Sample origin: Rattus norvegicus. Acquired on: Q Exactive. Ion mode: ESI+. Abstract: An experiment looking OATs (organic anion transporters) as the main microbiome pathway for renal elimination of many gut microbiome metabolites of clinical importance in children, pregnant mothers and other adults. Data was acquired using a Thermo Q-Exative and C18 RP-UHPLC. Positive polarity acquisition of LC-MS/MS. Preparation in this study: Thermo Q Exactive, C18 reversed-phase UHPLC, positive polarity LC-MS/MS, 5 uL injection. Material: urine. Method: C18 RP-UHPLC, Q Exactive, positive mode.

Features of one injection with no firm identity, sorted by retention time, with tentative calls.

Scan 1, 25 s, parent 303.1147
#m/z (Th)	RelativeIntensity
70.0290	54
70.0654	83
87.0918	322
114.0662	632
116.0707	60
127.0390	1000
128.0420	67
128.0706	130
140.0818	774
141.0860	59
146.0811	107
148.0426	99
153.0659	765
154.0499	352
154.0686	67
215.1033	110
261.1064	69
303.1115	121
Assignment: Fragments with one fitting formula: 153.0659 C7H9N2O2+, 146.0811 C6H12NO3+, 128.0706 C6H10NO2+, 116.0707 C5H10NO2+, 87.0918 C4H11N2+, 70.0654 C4H8N+, 70.0290 C3H4NO+.

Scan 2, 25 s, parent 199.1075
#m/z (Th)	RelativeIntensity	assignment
58.0656	138	C3H8N+
70.0654	788	C4H8N+
84.0445	161	C4H6NO+
84.0810	144	C5H10N+
112.0757	1000	C6H10NO+ loss of C3H5NO2
115.0865	193	C5H11N2O+ loss of C4H4O2
138.0551	301	C7H8NO2+ loss of C2H7NO
144.1019	155	C7H14NO2+ loss of C2HNO
153.0656	395	C7H9N2O2+ loss of C2H6O
153.1020	145	C8H13N2O+ loss of CH2O2
154.0500	449	C7H8NO3+ loss of C2H7N
154.1225	620
157.0976	189	C7H13N2O2+ loss of C2H2O
158.1537	209
163.0868	149	C9H11N2O+ loss of 2 H2O
181.0970	311	C9H13N2O2+ loss of H2O
182.0449	378
199.1076	446	C9H15N2O3+ precursor
Assignment: Ion C9H15N2O3+, likely [M+H]+ of C9H14N2O3; structure open. Estimated probability 0.85.
Possible structures (probability): 2,5-Bis(acetylamino)pentanoic acid, CC(=O)NCCCC(NC(C)=O)C(=O)O as [M+H-H2O]+, p=0.16; 3-oxo-N-(2-oxopiperidin-3-yl)butanamide, CC(=O)CC(=O)NC1CCCNC1=O as [M+H]+, p=0.09; not listed, p=0.75

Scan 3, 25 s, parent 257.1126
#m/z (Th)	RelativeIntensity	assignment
70.0654	76	C4H8N+
82.0654	50	C5H8N+
84.0809	163	C5H10N+
98.0599	47	C5H8NO+
108.0443	191	C6H6NO+
112.0757	173	C6H10NO+
125.0709	390	C6H9N2O+
126.0220	93
126.0661	55
127.0866	64	C6H11N2O+
128.0706	245	C6H10NO2+
149.0235	46	C8H5O3+
153.0658	52	C7H9N2O2+
173.0922	85	C7H13N2O3+ loss of C4H4O2
212.1282	51
240.0862	333	C11H14NO5+ loss of NH3
241.0901	60
257.1131	1000	C11H17N2O5+ precursor
Assignment: Ion C11H17N2O5+, likely [M+H]+ of C11H16N2O5; structure open. Estimated probability 0.77.
Possible structures for C11H16N2O5 [M+H]+ (probability): 1-(beta-Ribofuranosyl)-1,4-dihydronicotinamide, NC(=O)C1=CN(C2OC(CO)C(O)C2O)C=CC1, p=0.38; O=C(NC1OC(CO)C(O)C1O)C1C=NC=CC1, p=0.03; not listed, p=0.59

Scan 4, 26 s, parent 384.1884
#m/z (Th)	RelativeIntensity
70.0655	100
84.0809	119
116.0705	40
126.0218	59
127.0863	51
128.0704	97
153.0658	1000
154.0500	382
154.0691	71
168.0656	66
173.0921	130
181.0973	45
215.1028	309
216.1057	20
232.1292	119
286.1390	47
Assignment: Fragments with one fitting formula: 173.0921 C7H13N2O3+, 168.0656 C8H10NO3+, 154.0500 C7H8NO3+, 153.0658 C7H9N2O2+, 128.0704 C6H10NO2+, 84.0809 C5H10N+, 70.0655 C4H8N+.

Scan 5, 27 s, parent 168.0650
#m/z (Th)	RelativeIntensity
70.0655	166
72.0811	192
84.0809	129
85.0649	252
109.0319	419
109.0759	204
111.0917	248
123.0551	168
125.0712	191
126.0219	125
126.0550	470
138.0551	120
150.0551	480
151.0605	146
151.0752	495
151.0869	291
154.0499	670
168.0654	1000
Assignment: Ion C8H10NO3+, likely [M+H]+ of C8H9NO3; structure open.

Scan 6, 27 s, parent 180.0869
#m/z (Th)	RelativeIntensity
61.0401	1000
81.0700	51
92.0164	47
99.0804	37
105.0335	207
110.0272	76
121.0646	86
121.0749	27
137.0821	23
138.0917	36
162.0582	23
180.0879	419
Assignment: Tentative composition C7H10N5O+. Estimated probability 0.68.

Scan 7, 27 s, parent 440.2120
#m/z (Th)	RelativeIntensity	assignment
70.0654	520	C4H8N+
86.0603	53	C4H8NO+
116.0704	135	C5H10NO2+
127.0865	1000	C6H11N2O+
129.1020	30
143.0813	51	C6H11N2O2+
153.0656	118	C7H9N2O2+
155.0815	572	C7H11N2O2+
171.0764	50	C7H11N2O3+
172.0968	353	C8H14NO3+
173.0903	42
190.1069	168	C8H16NO4+
268.1285	58	C12H18N3O4+
286.1398	259	C12H20N3O5+
325.1499	111	C14H21N4O5+
326.1516	33
422.2013	33
440.2145	329	C19H30N5O7+ precursor
Assignment: Tentatively NCC(=O)N1CCCC1C(=O)N1CC(O)CC1C(=O)NCC(=O)N1CCCC1C(=O)O or a related isomer (C19H29N5O7, [M+H]+). Estimated probability 0.68.
Possible structures for C19H29N5O7 [M+H]+ (probability): NCC(=O)N1CCCC1C(=O)N1CC(O)CC1C(=O)NCC(=O)N1CCCC1C(=O)O, p=0.68; not listed, p=0.32

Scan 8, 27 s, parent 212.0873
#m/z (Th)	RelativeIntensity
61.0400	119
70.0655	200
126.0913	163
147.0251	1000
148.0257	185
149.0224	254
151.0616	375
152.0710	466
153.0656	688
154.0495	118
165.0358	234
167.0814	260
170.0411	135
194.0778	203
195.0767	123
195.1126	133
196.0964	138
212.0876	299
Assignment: Losses from the precursor: H2O to 194.0778, C3H6 to 170.0411. Fragments with one fitting formula: 126.0913 C7H12NO+, 70.0655 C4H8N+.

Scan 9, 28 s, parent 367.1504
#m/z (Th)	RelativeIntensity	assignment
130.0651	168	C9H8N+
144.0807	463	C10H10N+
156.0809	361	C11H10N+
170.0599	212	C11H8NO+
184.0756	243	C12H10NO+
188.0706	399	C11H10NO2+
202.0862	379	C12H12NO2+
205.0980	144	C11H13N2O2+
229.0971	690	C13H13N2O2+
230.0811	1000	C13H12NO3+
231.0847	150
247.1075	688	C13H15N2O3+
254.0810	169	C15H12NO3+
258.1122	172	C15H16NO3+
276.1224	117	C15H18NO4+ loss of C2H5NO3
332.1118	270	C17H18NO6+ loss of H2O + NH3
350.1230	146	C17H20NO7+ loss of NH3
367.1500	478	C17H23N2O7+ precursor
Assignment: [M+H]+ of C17H22N2O7; probably 1-beta-D-Glucopyranosyl-L-tryptophan, NC(Cc1cn(C2OC(CO)C(O)C(O)C2O)c2ccccc12)C(=O)O or a near isomer. Estimated probability 0.75.
Possible structures for C17H22N2O7 [M+H]+ (probability): Tryptophan 2-C-mannoside, NC(Cc1c(C2OC(CO)C(O)C(O)C2O)[nH]c2ccccc12)C(=O)O, p=0.30; O=C(O)C1Cc2c([nH]c3ccccc23)C(C(O)C(O)C(O)C(O)CO)N1, p=0.12; 1-beta-D-Glucopyranosyl-L-tryptophan, NC(Cc1cn(C2OC(CO)C(O)C(O)C2O)c2ccccc12)C(=O)O, p=0.10; not listed, p=0.48

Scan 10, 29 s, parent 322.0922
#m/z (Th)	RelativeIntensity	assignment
85.0284	68	C4H5O2+
113.0232	42	C5H5O3+
134.0600	194	C8H8NO+
135.0633	30
146.0600	1000	C9H8NO+
147.0636	102
244.1176	40
322.0910	127	C15H16NO7+ precursor
Assignment: Tentatively 8-Hydroxyquinoline glucuronide, O=C(O)C1OC(Oc2cccc3cccnc23)C(O)C(O)C1O or a related isomer (C15H15NO7, [M+H]+). Likely class: Organooxygen compounds. Estimated probability 0.59.
Possible structures for C15H15NO7 [M+H]+ (probability): 8-Hydroxyquinoline glucuronide, O=C(O)C1OC(Oc2cccc3cccnc23)C(O)C(O)C1O, p=0.59; not listed, p=0.41

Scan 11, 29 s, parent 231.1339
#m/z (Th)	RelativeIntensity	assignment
84.0809	398	C5H10N+
114.0665	24
126.0913	1000	C7H12NO+
127.0865	75	C6H11N2O+
127.0950	71
128.0706	187	C6H10NO2+
129.1021	32
130.0861	26
143.1181	23
147.0253	33
172.0970	28
173.0921	126	C7H13N2O3+ loss of C3H6O
189.1233	85	C8H17N2O3+ loss of C2H2O
197.0925	20
213.1232	63	C10H17N2O3+ loss of H2O
214.1065	29
215.1028	119	C9H15N2O4+ loss of CH4
231.1330	44	C10H19N2O4+ precursor
Assignment: Likely N,N'-Diacetyl-lysine, CC(=O)NCCCCC(NC(C)=O)C(=O)O (C10H18N2O4, [M+H]+). Likely class: Carboxylic acids and derivatives. Estimated probability 0.74.
Possible structures for C10H18N2O4 [M+H]+ (probability): N,N'-Diacetyl-lysine, CC(=O)NCCCCC(NC(C)=O)C(=O)O, p=0.74; not listed, p=0.26

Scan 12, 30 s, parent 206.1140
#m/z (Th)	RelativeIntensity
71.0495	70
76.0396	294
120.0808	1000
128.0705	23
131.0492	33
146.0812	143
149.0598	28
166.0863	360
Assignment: Fragments with one fitting formula: 146.0812 C6H12NO3+, 76.0396 C2H6NO2+, 71.0495 C4H7O+.

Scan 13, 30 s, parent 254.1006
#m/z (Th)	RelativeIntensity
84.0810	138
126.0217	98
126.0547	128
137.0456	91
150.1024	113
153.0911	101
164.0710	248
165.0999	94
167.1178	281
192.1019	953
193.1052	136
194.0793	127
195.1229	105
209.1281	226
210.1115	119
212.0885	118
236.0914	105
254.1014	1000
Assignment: Losses from the precursor: CO2 to 210.1115, C2H4O2 to 194.0793. Fragments with one fitting formula: 150.1024 C8H12N3+, 137.0456 C5H5N4O+, 126.0547 C6H8NO2+, 84.0810 C5H10N+.

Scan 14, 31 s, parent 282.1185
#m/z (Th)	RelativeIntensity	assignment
84.0808	57	C5H10N+
99.0805	32
137.0457	56	C5H5N4O+
144.0655	42	C6H10NO3+
150.0775	978	C6H8N5+
151.0615	1000	C6H7N4O+
195.1101	73
242.0996	271
282.1165	140	C11H16N5O4+ precursor
Assignment: Tentative composition C11H16N5O4+. A better scan would help confirm this. Estimated probability 0.71.

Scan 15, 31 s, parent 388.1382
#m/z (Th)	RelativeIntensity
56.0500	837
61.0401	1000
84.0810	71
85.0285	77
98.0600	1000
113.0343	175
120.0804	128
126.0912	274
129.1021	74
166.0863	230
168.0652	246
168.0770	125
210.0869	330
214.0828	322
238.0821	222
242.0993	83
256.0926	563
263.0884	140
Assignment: Fragments with one fitting formula: 129.1021 C6H13N2O+, 126.0912 C7H12NO+, 120.0804 C8H10N+, 113.0343 C4H5N2O2+, 98.0600 C5H8NO+, 85.0285 C4H5O2+, 84.0810 C5H10N+, 56.0500 C3H6N+.

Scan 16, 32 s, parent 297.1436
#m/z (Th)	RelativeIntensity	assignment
84.0810	21
86.0966	19
126.0550	56	C6H8NO2+
166.0724	27
192.1018	565	C11H14NO2+
193.1053	75
194.1175	74	C11H16NO2+
210.1125	115	C11H16NO3+ loss of C3H5NO2
211.1153	13
211.1443	20
253.1545	27	C13H21N2O3+ loss of CO2
255.1338	127	C12H19N2O4+ loss of C2H2O
256.1364	20
279.1331	32	C14H19N2O4+ loss of H2O
297.1438	1000	C14H21N2O5+ precursor
Assignment: Ion C14H21N2O5+, likely [M+H]+ of C14H20N2O5; structure open. Estimated probability 0.86.
Possible structures for C14H20N2O5 [M+H]+ (probability): CC(=O)NC(CCCCn1cc(O)c(=O)cc1C)C(=O)O (in silico), p=0.10; CC(=O)NC(CCCCn1ccc(=O)c(O)c1C)C(=O)O (in silico), p=0.05; CC(=O)NC(CCCCNCC(=O)c1ccco1)C(=O)O (in silico), p=0.03; not listed, p=0.82

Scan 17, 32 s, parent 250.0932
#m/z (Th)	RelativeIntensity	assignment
61.0401	25
74.0967	60
84.0809	24
100.0759	145
122.0714	21
130.0861	142
136.0618	1000	C5H6N5+
137.0459	614	C5H5N4O+
144.0477	90
147.0251	56
151.0751	45
172.0966	143
189.0466	45
190.1073	23
210.0744	24
223.1554	26
250.0943	244	C10H12N5O3+ precursor
Assignment: Ion C10H12N5O3+, likely [M+H]+ of C10H11N5O3; structure open. Estimated probability 0.82.
Possible structures for C10H11N5O3 [M+H]+ (probability): Nc1ncnc2c1ncn2C1OC(CO)C2OC21, p=0.11; Nc1ncnc2c1ncn2C1C=C(O)C(CO)O1 (in silico), p=0.07; Nc1ncnc2c1ncn2C1OC(CO)=CC1O, p=0.06; 2-(6-aminopurin-9-yl)-5-methylideneoxolane-3,4-diol, C=C1OC(n2cnc3c(N)ncnc32)C(O)C1O, p=0.03; not listed, p=0.73

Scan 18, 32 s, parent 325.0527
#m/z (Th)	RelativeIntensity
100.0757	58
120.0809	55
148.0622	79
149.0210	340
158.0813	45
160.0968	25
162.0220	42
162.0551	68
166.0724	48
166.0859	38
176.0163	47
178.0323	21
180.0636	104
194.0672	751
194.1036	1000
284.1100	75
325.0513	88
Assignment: Losses from the precursor: C6H8O6 to 149.0210. Fragments with one fitting formula: 120.0809 C8H10N+, 100.0757 C5H10NO+.

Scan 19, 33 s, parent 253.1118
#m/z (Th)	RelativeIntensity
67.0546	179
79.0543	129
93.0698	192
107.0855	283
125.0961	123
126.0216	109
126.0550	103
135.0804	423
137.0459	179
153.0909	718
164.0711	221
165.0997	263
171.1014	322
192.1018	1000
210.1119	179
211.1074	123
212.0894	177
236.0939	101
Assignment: Fragments with one fitting formula: 137.0459 C5H5N4O+, 135.0804 C9H11O+, 125.0961 C8H13O+, 107.0855 C8H11+, 93.0698 C7H9+, 79.0543 C6H7+, 67.0546 C5H7+.

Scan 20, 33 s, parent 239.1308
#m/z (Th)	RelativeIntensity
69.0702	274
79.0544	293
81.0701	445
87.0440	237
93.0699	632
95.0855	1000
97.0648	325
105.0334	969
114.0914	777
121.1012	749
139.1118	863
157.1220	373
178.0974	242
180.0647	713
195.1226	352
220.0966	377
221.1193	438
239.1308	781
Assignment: Losses from the precursor: H2O to 221.1193. Fragments with one fitting formula: 121.1012 C9H13+, 95.0855 C7H11+, 93.0699 C7H9+, 81.0701 C6H9+, 79.0544 C6H7+, 69.0702 C5H9+.

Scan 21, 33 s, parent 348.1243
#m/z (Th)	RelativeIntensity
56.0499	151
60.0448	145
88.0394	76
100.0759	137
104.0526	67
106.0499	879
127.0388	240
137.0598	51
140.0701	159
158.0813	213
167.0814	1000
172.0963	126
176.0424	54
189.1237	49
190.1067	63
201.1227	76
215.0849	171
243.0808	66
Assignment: Fragments with one fitting formula: 158.0813 C7H12NO3+, 127.0388 C6H7O3+, 106.0499 C3H8NO3+, 100.0759 C5H10NO+, 88.0394 C3H6NO2+, 60.0448 C2H6NO+, 56.0499 C3H6N+.

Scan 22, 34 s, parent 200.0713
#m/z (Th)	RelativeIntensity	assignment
61.0401	80
70.0655	44	C4H8N+
98.0601	37
100.0757	1000	C5H10NO+ loss of C2H5NaOS
112.0757	207	C6H10NO+ loss of CH5NaOS
136.0732	102	C6H11NNaO+ loss of CH4OS
138.0916	27
140.0704	167
142.0862	45	C7H12NO2+ loss of H3NaS
154.0863	52
157.0974	29
158.0270	251
158.0812	222
158.1535	49
160.0973	56
182.0813	77
200.0716	109	C7H15NNaO2S+ precursor
Assignment: Tentative composition C7H15NNaO2S+. Another ion of the same compound would help confirm this. Estimated probability 0.66.

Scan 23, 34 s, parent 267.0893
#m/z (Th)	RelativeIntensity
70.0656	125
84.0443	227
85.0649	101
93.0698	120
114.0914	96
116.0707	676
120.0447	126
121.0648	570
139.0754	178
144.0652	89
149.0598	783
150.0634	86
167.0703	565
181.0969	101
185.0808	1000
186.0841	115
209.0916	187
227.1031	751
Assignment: Fragments with one fitting formula: 121.0648 C8H9O+, 114.0914 C6H12NO+, 93.0698 C7H9+, 85.0649 C5H9O+, 84.0443 C4H6NO+, 70.0656 C4H8N+.

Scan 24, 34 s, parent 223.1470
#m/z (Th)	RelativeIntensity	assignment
90.0372	55
90.0551	94	C3H8NO2+
92.0592	47
108.0478	47
113.9637	82
114.0914	1000	C6H12NO+
115.0947	78
117.0367	38
120.0807	99	C8H10N+
141.9589	85
159.9690	80
160.0788	83
163.0416	58
178.0887	358
179.0931	46
181.0659	74
182.0793	134
204.1130	51
Assignment: Tentative composition C12H19N2O2+. Estimated probability 0.80.

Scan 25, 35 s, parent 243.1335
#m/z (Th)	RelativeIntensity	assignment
84.0809	132	C5H10N+
110.0964	153	C7H12N+
112.0368	34
116.9745	41
130.0863	84	C6H12NO2+
132.9695	61
138.0913	1000	C8H12NO+
139.0948	93
153.0527	36
160.9646	101
173.1286	46	C8H17N2O2+ loss of C3H2O2
178.9749	96
201.1232	317	C9H17N2O3+ loss of C2H2O
202.1263	39
215.1394	85	C10H19N2O3+ loss of CO
224.0896	35
225.1234	81	C11H17N2O3+ loss of H2O
243.1336	539	C11H19N2O4+ precursor
Assignment: [M+H]+ of C11H18N2O4; best candidate, uncertain: Naepl, CC(=O)NC(CCCCNC=CC=O)C(=O)O. Estimated probability 0.52.
Possible structures for C11H18N2O4 [M+H]+ (probability): Naepl, CC(=O)NC(CCCCNC=CC=O)C(=O)O, p=0.52; not listed, p=0.48
